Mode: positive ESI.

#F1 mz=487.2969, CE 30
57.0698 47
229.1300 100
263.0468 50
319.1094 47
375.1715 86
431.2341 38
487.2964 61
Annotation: Ion formula C29H44O4P+; adduct and structure open. Class: Organic phosphoric acids and derivatives. Confidence 0.95.
Peaks:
57.0698: C4H9+
263.0468: C13H12O4P+
319.1094: C17H20O4P+
375.1715: C21H28O4P+
431.2341: C25H36O4P+
487.2964: precursor

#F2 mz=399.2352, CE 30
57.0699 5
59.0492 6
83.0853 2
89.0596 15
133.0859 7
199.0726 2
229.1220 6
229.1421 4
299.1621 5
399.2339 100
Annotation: Best ion formula, uncertain: C19H36NaO7+. The call may need more than this one scan. Confidence 0.67.
Peaks:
57.0699: C4H9+
59.0492: C3H7O+
83.0853: C6H11+
89.0596: C4H9O2+
133.0859: C6H13O3+
399.2339: precursor

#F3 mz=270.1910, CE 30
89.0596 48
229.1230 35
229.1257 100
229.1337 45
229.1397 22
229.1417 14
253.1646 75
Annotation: Ion formula C11H28NO6+; adduct and structure open. This ion alone may not settle the call. Much of the strong signal is not assigned to this ion.

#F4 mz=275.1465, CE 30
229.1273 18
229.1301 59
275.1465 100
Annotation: Ion formula C11H24NaO6+; adduct and structure open. This ion alone may not settle the call.

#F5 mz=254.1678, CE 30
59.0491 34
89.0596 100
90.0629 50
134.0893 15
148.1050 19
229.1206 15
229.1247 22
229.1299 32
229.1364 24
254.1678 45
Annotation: Ion formula C11H25O6+; adduct and structure open. What was isolated is the M+1 isotope of that ion.

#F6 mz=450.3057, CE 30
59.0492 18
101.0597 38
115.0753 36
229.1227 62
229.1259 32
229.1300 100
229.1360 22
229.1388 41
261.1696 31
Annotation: Low-mass fragments fit 115.0753 C6H11O2+, 101.0597 C5H9O2+, 59.0492 C3H7O+.

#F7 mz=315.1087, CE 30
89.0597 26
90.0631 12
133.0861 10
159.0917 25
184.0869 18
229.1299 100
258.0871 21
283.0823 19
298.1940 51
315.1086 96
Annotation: Losses from the precursor: CH4O to 283.0823. Low-mass fragments fit 159.0917 C10H11N2+, 133.0861 C6H13O3+, 89.0597 C4H9O2+.

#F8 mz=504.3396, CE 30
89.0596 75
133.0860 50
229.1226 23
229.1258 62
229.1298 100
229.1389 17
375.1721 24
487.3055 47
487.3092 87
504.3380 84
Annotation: Low-mass fragments fit 133.0860 C6H13O3+, 89.0596 C4H9O2+.

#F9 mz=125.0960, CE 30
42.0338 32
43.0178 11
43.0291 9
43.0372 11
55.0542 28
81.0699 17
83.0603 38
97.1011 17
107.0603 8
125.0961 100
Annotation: Losses from the precursor: CO to 97.1011. Low-mass fragments fit 97.1011 C7H13+, 83.0603 C4H7N2+, 81.0699 C6H9+, 55.0542 C4H7+, 43.0178 C2H3O+.

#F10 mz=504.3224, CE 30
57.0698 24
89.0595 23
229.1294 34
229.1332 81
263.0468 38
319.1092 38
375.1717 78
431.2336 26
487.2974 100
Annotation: Tentatively CC(C)(C)c1cc2c(c(C(C)(C)C)c1)OP(=O)(O)Oc1c(cc(C(C)(C)C)cc1C(C)(C)C)C2 (C29H43O4P, [M+NH4]+). Confidence 0.58.
Peaks:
57.0698: C4H9+
263.0468: C13H12O4P+
319.1092: C17H20O4P+
375.1717: C21H28O4P+
431.2336: C25H36O4P+
487.2974: C29H44O4P+
Candidates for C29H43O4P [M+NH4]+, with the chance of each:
CC(C)(C)c1cc2c(c(C(C)(C)C)c1)OP(=O)(O)Oc1c(cc(C(C)(C)C)cc1C(C)(C)C)C2, p=0.58
not listed, p=0.42

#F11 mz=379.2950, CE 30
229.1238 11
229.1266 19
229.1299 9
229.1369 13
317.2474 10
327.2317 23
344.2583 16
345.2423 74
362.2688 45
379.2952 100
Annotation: Best ion formula, uncertain: C22H39N2O3+.

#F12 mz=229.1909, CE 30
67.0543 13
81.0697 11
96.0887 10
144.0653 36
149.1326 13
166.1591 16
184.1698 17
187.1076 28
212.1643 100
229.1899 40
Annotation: Best ion formula, uncertain: C12H25N2O2+. Confidence 0.83.
Peaks:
67.0543: C5H7+
81.0697: C6H9+
149.1326: C11H17+
166.1591: C11H20N+
184.1698: C11H22NO+
212.1643: C12H22NO2+
229.1899: precursor

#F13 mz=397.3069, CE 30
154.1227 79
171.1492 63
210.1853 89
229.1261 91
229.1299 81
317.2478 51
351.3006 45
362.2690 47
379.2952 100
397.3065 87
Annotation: Best ion formula, uncertain: C22H41N2O4+. Confidence 0.78.
Peaks:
154.1227: C9H16NO+
171.1492: C9H19N2O+
210.1853: C13H24NO+
317.2478: C21H33O2+
351.3006: C21H39N2O2+
362.2690: C22H36NO3+
379.2952: C22H39N2O3+
397.3065: precursor

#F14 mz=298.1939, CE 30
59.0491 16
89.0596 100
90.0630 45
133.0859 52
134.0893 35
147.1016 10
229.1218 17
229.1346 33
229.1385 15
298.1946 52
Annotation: Ion C13H29O7+, likely [M+H]+ of C13H28O7; structure open. Class: Organooxygen compounds. What was isolated is the M+1 isotope of that ion. Confidence 0.92.

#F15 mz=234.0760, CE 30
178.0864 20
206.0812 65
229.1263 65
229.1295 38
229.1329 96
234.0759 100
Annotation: Best ion formula, uncertain: C12H12NO4+. This ion alone may not settle the call.

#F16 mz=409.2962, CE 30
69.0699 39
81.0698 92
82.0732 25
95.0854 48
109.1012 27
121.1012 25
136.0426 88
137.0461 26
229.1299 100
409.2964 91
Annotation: Ion C24H42NO2S+, likely [M+H]+ of C24H41NO2S; structure open. Class: Prenol lipids. What was isolated is the M+1 isotope of that ion. Confidence 0.91.

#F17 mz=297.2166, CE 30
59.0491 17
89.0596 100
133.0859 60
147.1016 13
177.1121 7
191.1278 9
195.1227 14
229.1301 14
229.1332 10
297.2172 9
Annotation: Best ion formula, uncertain: C16H29N2O3+. Confidence 0.61.
Peaks:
59.0491: C3H7O+
147.1016: C7H15O3+
297.2172: precursor

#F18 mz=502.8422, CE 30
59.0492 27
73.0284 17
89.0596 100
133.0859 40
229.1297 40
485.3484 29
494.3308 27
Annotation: Low-mass fragments fit 133.0859 C6H13O3+, 89.0596 C4H9O2+, 73.0284 C3H5O2+, 59.0492 C3H7O+.

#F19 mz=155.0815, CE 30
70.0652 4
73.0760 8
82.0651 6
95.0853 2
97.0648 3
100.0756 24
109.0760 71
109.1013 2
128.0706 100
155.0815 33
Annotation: [M+H]+ of C7H10N2O2, probably 1-(cyanomethyl)pyrrolidine-2-carboxylic acid, N#CCN1CCCC1C(=O)O. Class: Carboxylic acids and derivatives. Confidence 0.72.
Peaks:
73.0760: C3H9N2+
82.0651: C5H8N+
100.0756: C5H10NO+
109.0760: C6H9N2+
128.0706: C6H10NO2+
155.0815: precursor
Candidates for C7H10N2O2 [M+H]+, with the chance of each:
1-(cyanomethyl)pyrrolidine-2-carboxylic acid, N#CCN1CCCC1C(=O)O, p=0.72
not listed, p=0.28

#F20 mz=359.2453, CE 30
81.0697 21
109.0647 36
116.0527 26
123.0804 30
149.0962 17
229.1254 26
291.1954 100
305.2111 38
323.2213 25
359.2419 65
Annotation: Best ion formula, uncertain: C15H36NO8+. What was isolated is the M+1 isotope of that ion.

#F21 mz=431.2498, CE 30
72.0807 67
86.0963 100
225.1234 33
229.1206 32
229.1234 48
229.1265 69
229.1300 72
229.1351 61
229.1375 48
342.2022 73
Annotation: Best ion formula, uncertain: C19H35N4O7+. Confidence 0.60.
Peaks:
72.0807: C4H10N+
86.0963: C5H12N+
225.1234: C11H17N2O3+
342.2022: C16H28N3O5+

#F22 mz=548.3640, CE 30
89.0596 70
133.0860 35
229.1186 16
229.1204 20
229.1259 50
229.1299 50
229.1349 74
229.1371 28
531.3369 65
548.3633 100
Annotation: Best ion formula, uncertain: C24H54NO12+. The call may need more than this one scan. Confidence 0.73.
Peaks:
89.0596: C4H9O2+
133.0860: C6H13O3+
531.3369: C24H51O12+
548.3633: precursor

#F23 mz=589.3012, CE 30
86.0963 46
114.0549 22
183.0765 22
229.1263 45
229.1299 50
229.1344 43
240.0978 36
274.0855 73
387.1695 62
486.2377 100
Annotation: Low-mass fragments fit 114.0549 C5H8NO2+, 86.0963 C5H12N+.

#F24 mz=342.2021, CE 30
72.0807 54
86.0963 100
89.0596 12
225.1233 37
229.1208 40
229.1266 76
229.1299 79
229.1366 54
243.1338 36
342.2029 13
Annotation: Low-mass fragments fit 89.0596 C4H9O2+, 86.0963 C5H12N+, 72.0807 C4H10N+.

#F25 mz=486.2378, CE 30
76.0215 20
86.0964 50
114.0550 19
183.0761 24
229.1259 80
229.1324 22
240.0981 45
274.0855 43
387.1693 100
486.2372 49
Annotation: Low-mass fragments fit 114.0550 C5H8NO2+, 86.0964 C5H12N+.

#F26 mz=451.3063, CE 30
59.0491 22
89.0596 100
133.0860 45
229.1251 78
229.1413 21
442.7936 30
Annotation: Low-mass fragments fit 133.0860 C6H13O3+, 89.0596 C4H9O2+, 59.0491 C3H7O+.

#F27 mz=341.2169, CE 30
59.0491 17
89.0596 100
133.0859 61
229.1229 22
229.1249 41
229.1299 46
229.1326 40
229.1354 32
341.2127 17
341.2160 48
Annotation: Best ion formula, uncertain: C15H33O8+.

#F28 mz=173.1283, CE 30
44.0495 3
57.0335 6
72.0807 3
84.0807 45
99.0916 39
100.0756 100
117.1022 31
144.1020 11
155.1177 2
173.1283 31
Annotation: Tentatively N-[2-(propanoylamino)ethyl]propanamide, CCC(=O)NCCNC(=O)CC (C8H16N2O2, [M+H]+). Class: Carboxylic acids and derivatives. Confidence 0.50.
Peaks:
57.0335: C3H5O+
84.0807: C5H10N+
99.0916: C5H11N2+
100.0756: C5H10NO+
117.1022: C5H13N2O+
144.1020: C7H14NO2+
173.1283: precursor
Candidates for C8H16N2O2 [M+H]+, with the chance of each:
N-[2-(propanoylamino)ethyl]propanamide, CCC(=O)NCCNC(=O)CC, p=0.50
not listed, p=0.50

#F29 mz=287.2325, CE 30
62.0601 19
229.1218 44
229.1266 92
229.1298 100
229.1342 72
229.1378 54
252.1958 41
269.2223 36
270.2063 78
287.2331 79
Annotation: Losses from the precursor: NH3 to 270.2063, H2O to 269.2223, H2O + NH3 to 252.1958. Low-mass fragments fit 62.0601 C2H8NO+.

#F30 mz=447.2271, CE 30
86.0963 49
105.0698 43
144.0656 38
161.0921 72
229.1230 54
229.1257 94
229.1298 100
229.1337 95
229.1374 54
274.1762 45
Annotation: Low-mass fragments fit 161.0921 C6H13N2O3+, 144.0656 C6H10NO3+, 105.0698 C8H9+, 86.0963 C5H12N+.
